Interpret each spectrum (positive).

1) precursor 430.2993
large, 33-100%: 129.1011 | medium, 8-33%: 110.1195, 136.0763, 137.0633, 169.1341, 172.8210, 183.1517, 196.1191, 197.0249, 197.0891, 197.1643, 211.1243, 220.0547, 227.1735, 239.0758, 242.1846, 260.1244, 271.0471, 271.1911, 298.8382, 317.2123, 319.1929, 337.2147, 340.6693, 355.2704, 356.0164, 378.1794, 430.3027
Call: Unknown. Eluted at 136 s.

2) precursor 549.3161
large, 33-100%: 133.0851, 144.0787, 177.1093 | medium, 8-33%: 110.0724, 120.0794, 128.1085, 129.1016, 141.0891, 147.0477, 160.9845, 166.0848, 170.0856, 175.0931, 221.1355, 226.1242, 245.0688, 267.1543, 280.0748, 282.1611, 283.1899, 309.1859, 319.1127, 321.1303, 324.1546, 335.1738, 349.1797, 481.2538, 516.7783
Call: Mass differences fit C5H8 to 481.2538. By mass alone: 129.1016 C6H13N2O+, 120.0794 C8H10N+. Eluted at 172 s.

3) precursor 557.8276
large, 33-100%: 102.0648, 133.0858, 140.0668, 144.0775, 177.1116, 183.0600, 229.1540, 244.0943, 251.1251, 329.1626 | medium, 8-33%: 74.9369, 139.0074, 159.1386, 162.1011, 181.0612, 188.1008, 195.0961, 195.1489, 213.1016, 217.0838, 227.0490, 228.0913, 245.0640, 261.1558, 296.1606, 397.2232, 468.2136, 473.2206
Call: By mass alone: 162.1011 C9H12N3+, 133.0858 C6H13O3+, 102.0648 C3H8N3O+. Eluted at 173 s.

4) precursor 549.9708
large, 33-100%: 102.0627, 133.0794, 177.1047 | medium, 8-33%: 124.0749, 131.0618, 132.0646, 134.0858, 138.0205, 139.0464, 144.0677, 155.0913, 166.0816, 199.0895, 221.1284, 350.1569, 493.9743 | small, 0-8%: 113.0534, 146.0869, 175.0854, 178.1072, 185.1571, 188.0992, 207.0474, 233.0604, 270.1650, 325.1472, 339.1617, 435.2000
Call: By mass alone: 155.0913 C6H11N4O+, 132.0646 C5H10NO3+. Eluted at 180 s.

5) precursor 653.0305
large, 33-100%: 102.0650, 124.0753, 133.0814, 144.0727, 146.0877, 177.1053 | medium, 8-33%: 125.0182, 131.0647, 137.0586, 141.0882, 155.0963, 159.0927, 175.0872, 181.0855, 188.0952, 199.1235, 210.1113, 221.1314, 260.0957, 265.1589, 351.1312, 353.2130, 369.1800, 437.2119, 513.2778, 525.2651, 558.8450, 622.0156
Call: By mass alone: 124.0753 C7H10NO+, 102.0650 C3H8N3O+. Eluted at 184 s.

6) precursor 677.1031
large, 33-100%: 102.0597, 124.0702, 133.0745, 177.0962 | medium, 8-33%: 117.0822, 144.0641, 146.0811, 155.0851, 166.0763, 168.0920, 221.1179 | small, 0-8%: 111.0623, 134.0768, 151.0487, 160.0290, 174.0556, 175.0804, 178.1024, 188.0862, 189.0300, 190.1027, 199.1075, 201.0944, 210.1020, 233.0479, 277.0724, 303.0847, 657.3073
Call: By mass alone: 155.0851 C12H11+, 146.0811 C6H12NO3+, 144.0641 C6H10NO3+, 133.0745 C8H9N2+. Eluted at 194 s.

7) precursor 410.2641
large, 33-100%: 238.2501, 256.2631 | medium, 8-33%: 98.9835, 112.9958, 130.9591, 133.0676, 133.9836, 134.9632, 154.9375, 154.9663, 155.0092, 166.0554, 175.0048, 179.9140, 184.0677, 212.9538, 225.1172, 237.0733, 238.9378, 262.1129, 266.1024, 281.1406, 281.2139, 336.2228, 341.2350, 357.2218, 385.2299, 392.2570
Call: Best ion formula, uncertain: C19H41NO6P+. Eluted at 316 s.

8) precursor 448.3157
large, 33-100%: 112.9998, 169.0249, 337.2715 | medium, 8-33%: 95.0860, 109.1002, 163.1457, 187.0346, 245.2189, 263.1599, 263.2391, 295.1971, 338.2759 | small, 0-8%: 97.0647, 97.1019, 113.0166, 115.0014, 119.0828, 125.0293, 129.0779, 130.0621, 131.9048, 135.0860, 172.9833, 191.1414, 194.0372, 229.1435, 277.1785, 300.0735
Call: Best ion formula, uncertain: C23H47NO5P+. This ion alone may not settle the call. Eluted at 379 s.
Assigned peaks: 97.0647 = C6H9O+; 109.1002 = C8H13+; 112.9998 = CH6O4P+; 169.0249 = C4H10O5P+; 191.1414 = C13H19O+

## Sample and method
Source: Homo sapiens
MS platform: maXis
Study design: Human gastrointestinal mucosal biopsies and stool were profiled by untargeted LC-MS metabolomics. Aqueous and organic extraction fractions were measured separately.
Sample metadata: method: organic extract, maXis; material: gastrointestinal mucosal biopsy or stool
Title: Human dataset
